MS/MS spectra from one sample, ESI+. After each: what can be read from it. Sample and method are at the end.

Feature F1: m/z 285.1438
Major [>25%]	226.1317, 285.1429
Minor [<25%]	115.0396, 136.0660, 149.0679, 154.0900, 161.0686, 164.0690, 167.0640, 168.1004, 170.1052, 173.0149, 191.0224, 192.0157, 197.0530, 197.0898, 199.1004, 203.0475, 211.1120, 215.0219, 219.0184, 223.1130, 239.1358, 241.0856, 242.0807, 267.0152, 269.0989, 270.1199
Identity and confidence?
Likely formula C13H20N2O5 ([M+H]+, ion C13H21N2O5+). It comes off at 0.5 min.

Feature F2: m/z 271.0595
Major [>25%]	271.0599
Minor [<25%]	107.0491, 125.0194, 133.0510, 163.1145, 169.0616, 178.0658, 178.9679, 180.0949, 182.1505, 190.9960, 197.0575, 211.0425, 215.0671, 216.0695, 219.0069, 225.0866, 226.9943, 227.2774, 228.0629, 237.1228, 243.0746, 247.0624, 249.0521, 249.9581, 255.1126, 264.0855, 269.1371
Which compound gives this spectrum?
Tentative composition C15H11O5+. It comes off at 3.0 min.

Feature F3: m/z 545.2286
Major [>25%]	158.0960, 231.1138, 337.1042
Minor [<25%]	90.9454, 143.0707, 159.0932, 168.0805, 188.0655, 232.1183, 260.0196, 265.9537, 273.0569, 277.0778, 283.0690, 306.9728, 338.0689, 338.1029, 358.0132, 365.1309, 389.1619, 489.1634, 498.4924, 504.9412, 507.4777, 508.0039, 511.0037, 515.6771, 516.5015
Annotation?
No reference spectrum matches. Formula: undetermined. Small ions: 158.0960 C11H12N+, 143.0707 C7H11O3+. It comes off at 1.8 min.

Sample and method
Sample origin: Homo sapiens
MS platform: maXis
Material: feces
Data set: Danone fermentation study
Tags: fecal, fermentation, fermented foods
Accession: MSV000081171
